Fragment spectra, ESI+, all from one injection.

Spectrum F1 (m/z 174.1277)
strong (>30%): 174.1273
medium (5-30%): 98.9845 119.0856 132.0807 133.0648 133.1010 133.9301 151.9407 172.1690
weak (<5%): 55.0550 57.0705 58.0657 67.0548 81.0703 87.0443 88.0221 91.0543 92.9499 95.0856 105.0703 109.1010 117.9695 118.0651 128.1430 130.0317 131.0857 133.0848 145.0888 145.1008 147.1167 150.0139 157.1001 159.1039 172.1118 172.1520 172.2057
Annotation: The ion is C12H16N+. Eluted at 53.6 min.

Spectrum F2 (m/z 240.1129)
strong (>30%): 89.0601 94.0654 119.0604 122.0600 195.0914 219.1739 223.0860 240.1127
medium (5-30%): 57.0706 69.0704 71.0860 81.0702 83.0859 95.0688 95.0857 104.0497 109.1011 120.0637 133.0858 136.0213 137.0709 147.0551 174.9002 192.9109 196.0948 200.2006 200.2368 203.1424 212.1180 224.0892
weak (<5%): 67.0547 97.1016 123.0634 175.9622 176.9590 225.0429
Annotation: Likely formula C14H13N3O ([M+H]+, ion C14H14N3O+). (p = 0.94). Eluted at 53.7 min.
Fragment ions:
57.0706 C4H9+
67.0547 C5H7+
69.0704 C5H9+
81.0702 C6H9+
94.0654 C6H8N+
104.0497 C7H6N+
119.0604 C7H7N2+
122.0600 C7H8NO+
137.0709 C7H9N2O+
147.0551 C8H7N2O+ (C6H7N lost)
195.0914 C13H11N2+ (CH3NO lost)
212.1180 C13H14N3+ (CO lost)
223.0860 C14H11N2O+ (NH3 lost)
240.1127 precursor

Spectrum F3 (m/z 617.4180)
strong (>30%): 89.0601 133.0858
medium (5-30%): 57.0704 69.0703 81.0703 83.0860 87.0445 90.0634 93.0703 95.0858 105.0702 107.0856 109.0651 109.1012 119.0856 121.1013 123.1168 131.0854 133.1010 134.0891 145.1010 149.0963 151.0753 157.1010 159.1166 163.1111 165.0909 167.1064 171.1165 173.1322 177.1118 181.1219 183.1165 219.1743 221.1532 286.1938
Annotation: Fragments with one fitting formula: 173.1322 C13H17+, 171.1165 C13H15+, 159.1166 C12H15+, 157.1010 C12H13+, 149.0963 C10H13O+, 145.1010 C11H13+, 133.1010 C10H13+, 133.0858 C6H13O3+, 131.0854 C10H11+, 123.1168 C9H15+, 121.1013 C9H13+, 119.0856 C9H11+, 109.1012 C8H13+, 109.0651 C7H9O+, 107.0856 C8H11+, 105.0702 C8H9+, 95.0858 C7H11+, 93.0703 C7H9+, 89.0601 C4H9O2+, 87.0445 C4H7O2+, 83.0860 C6H11+, 81.0703 C6H9+, 69.0703 C5H9+, 57.0704 C4H9+. Ranked ion formulas (unconfirmed): C33H62O8P+ (score 0.38, explains 91%). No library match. Eluted at 53.7 min.

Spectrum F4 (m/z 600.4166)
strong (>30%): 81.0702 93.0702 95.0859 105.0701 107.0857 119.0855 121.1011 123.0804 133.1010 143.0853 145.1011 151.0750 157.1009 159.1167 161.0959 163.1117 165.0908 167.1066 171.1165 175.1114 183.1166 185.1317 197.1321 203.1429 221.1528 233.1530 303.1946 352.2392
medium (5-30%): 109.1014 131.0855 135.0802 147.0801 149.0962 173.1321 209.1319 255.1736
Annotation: Fragments with one fitting formula: 173.1321 C13H17+, 163.1117 C11H15O+, 161.0959 C11H13O+, 159.1167 C12H15+, 157.1009 C12H13+, 149.0962 C10H13O+, 147.0801 C10H11O+, 145.1011 C11H13+, 143.0853 C11H11+, 135.0802 C9H11O+, 133.1010 C10H13+, 131.0855 C10H11+, 123.0804 C8H11O+, 121.1011 C9H13+, 119.0855 C9H11+, 109.1014 C8H13+, 107.0857 C8H11+, 105.0701 C8H9+, 95.0859 C7H11+, 93.0702 C7H9+, 81.0702 C6H9+. No formula scored well. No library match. Eluted at 53.7 min.

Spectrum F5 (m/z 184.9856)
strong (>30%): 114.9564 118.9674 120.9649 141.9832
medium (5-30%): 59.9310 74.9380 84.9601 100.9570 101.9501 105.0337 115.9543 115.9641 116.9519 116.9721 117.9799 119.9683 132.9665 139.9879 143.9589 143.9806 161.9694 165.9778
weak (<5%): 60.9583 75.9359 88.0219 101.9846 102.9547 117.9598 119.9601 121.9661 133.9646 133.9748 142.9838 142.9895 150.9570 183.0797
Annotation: Likely inorganic or metal-containing ion. (p = 0.80). Eluted at 53.7 min.

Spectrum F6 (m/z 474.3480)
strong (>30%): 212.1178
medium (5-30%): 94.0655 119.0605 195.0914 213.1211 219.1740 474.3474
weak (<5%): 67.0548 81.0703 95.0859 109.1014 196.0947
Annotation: Fragments with one fitting formula: 119.0605 C7H7N2+, 94.0655 C6H8N+. Ranked ion formulas (unconfirmed): C31H44N3O+ (score 0.18, explains 79%). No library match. Eluted at 53.7 min.

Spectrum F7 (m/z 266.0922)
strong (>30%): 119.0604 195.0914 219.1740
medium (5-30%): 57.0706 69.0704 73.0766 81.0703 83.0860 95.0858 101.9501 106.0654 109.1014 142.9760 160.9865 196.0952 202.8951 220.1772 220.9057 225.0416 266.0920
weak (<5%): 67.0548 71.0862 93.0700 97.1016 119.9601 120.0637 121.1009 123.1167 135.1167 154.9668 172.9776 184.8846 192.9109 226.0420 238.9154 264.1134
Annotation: Ion formula probably C15H12N3O2+. (p = 0.59). Eluted at 53.7 min.
Fragment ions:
106.0654 C7H8N+
119.0604 C7H7N2+
195.0914 C13H11N2+ (C2HNO2 lost)
266.0920 precursor

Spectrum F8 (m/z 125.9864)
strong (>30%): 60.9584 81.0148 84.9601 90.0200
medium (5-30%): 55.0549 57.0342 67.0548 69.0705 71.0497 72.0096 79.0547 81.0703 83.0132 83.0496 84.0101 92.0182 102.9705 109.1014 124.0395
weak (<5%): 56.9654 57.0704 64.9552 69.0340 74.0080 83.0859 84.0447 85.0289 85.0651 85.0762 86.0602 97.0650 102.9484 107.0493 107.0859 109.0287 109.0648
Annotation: No formula scored well. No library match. Eluted at 53.7 min.

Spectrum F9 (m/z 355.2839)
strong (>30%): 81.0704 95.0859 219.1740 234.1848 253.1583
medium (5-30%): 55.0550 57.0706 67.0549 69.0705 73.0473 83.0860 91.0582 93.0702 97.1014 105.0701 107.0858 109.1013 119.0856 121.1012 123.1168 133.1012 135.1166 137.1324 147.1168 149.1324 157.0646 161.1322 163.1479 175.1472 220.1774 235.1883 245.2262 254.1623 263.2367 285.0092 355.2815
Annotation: Likely formula C21H38O4 ([M+H]+, ion C21H39O4+). (p = 0.78). Eluted at 53.7 min.
Fragment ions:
55.0550 C4H7+
57.0706 C4H9+
67.0549 C5H7+
69.0705 C5H9+
81.0704 C6H9+
83.0860 C6H11+
93.0702 C7H9+
95.0859 C7H11+
97.1014 C7H13+
105.0701 C8H9+
107.0858 C8H11+
109.1013 C8H13+
119.0856 C9H11+
121.1012 C9H13+
123.1168 C9H15+
133.1012 C10H13+
135.1166 C10H15+
137.1324 C10H17+
147.1168 C11H15+
149.1324 C11H17+
161.1322 C12H17+
163.1479 C12H19+
245.2262 C18H29+
263.2367 C18H31O+ (C3H8O3 lost)
355.2815 precursor

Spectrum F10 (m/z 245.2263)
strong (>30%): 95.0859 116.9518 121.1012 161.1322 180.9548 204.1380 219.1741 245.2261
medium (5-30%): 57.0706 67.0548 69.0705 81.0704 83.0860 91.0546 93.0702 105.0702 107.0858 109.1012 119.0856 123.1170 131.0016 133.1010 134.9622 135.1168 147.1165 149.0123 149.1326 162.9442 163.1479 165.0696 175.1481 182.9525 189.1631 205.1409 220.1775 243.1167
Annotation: The ion is C18H29+. Another ion of the same compound would help confirm this. (p = 0.98). Eluted at 53.8 min.
Fragment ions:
57.0706 C4H9+
67.0548 C5H7+
69.0705 C5H9+
81.0704 C6H9+
83.0860 C6H11+
91.0546 C7H7+
93.0702 C7H9+
95.0859 C7H11+
105.0702 C8H9+
107.0858 C8H11+
109.1012 C8H13+
119.0856 C9H11+
121.1012 C9H13+
123.1170 C9H15+
133.1010 C10H13+
135.1168 C10H15+
147.1165 C11H15+ (C7H14 lost)
149.1326 C11H17+ (C7H12 lost)
161.1322 C12H17+ (C6H12 lost)
163.1479 C12H19+ (C6H10 lost)
175.1481 C13H19+ (C5H10 lost)
189.1631 C14H21+ (C4H8 lost)
245.2261 precursor

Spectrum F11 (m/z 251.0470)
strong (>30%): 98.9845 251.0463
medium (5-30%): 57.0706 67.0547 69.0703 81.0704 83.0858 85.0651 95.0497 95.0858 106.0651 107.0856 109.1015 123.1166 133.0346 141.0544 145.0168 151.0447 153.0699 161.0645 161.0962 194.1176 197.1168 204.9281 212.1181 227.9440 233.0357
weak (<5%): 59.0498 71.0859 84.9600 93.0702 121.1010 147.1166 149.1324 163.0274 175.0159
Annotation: Mass differences fit H3PO4 to 153.0699. Ranked ion formulas (unconfirmed): C12H12O4P+ (score 0.63, explains 57%); C13H12ClO3+ (score 0.36, explains 57%). The first would be C12H11O4P as [M+H]+. If C12H12O4P+: fragments: 233.0357 C12H10O3P+, 175.0159 C6H8O4P+, 153.0699 C12H9+, 98.9845 H4O4P+, 95.0497 C6H7O+, 81.0704 C6H9+, 67.0547 C5H7+, 59.0498 C3H7O+. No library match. Eluted at 53.8 min.

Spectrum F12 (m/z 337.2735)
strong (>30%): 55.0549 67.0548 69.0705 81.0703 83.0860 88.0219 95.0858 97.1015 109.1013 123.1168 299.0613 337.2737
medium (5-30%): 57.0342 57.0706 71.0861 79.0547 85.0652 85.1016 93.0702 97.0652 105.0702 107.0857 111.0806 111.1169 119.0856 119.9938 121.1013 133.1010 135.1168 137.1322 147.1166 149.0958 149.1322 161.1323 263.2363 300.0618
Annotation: Probably MG 18:2, C21H38O4, as [M+H-H2O]+. (p = 0.89). Eluted at 53.8 min.
Fragment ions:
55.0549 C4H7+
57.0342 C3H5O+
57.0706 C4H9+
67.0548 C5H7+
69.0705 C5H9+
71.0861 C5H11+
79.0547 C6H7+
81.0703 C6H9+
83.0860 C6H11+
85.0652 C5H9O+
85.1016 C6H13+
93.0702 C7H9+
95.0858 C7H11+
97.0652 C6H9O+
97.1015 C7H13+
105.0702 C8H9+
107.0857 C8H11+
109.1013 C8H13+
111.0806 C7H11O+
111.1169 C8H15+
119.0856 C9H11+
121.1013 C9H13+
123.1168 C9H15+
133.1010 C10H13+
135.1168 C10H15+
137.1322 C10H17+
147.1166 C11H15+
149.0958 C10H13O+
149.1322 C11H17+
161.1323 C12H17+
263.2363 C18H31O+ (C3H6O2 lost)
337.2737 precursor

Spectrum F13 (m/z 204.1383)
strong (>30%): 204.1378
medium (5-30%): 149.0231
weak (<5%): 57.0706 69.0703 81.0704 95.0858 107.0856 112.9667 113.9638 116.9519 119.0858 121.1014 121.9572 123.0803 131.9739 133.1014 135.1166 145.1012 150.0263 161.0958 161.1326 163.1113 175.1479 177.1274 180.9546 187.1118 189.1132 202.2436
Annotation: Ion formula probably C13H18NO+. Eluted at 53.8 min.

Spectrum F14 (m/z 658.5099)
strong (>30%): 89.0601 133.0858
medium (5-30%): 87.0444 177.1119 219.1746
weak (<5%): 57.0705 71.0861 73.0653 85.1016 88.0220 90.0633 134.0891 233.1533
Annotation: Likely formula C33H68O11 ([M+NH4]+, ion C33H72NO11+). Class: Organooxygen compounds. (p = 0.76). Eluted at 53.8 min.
Fragment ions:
87.0444 C4H7O2+
89.0601 C4H9O2+
133.0858 C6H13O3+
177.1119 C8H17O4+
219.1746 C15H23O+
233.1533 C15H21O2+
Possible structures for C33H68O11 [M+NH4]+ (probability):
C13-Alcohol-10-ethoxylate, CCCCCCCCCCCCCOCCOCCOCCOCCOCCOCCOCCOCCOCCOCCO 11%
CCCCCCCCCCCC(C)OCCOCCOCCOCCOCCOCCOCCOCCOCCOCCO 11%
CC(C)CCCCCCCCCCOCCOCCOCCOCCOCCOCCOCCOCCOCCOCCO 5%
none of these 73%

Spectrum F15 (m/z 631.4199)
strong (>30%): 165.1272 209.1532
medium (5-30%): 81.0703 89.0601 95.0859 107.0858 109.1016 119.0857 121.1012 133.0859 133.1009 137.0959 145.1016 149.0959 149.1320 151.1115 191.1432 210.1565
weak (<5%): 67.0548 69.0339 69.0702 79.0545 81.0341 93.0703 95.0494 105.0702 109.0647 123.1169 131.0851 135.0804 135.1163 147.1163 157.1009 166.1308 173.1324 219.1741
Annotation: Ion formula probably C37H59O8+. (p = 0.60). Eluted at 53.8 min.
Fragment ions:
81.0703 C6H9+
93.0703 C7H9+
95.0859 C7H11+
107.0858 C8H11+
109.0647 C7H9O+
109.1016 C8H13+
119.0857 C9H11+
121.1012 C9H13+
123.1169 C9H15+
133.1009 C10H13+
137.0959 C9H13O+
145.1016 C11H13+
149.0959 C10H13O+
149.1320 C11H17+
151.1115 C10H15O+
165.1272 C11H17O+
173.1324 C13H17+
191.1432 C13H19O+
209.1532 C13H21O2+

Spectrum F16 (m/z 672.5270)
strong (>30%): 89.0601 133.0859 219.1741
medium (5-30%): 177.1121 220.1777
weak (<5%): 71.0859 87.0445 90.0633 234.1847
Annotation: Ion formula probably C34H74NO11+. This spectrum alone may not be enough to confirm it. (p = 0.67). Eluted at 53.9 min.
Fragment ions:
87.0445 C4H7O2+
89.0601 C4H9O2+
133.0859 C6H13O3+
177.1121 C8H17O4+
219.1741 C15H23O+
Possible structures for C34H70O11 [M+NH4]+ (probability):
CCCCCCCCCCCCCCOCCOCCOCCOCCOCCOCCOCCOCCOCCOCCO 24%
none of these 76%

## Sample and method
Organism or sample type: Nelumbo nucifera
Acquired on: Q Exactive
Study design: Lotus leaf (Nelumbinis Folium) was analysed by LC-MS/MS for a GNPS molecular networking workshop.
Method: Q Exactive
Material: leaf
Dataset: Workshop molecular network
Accession: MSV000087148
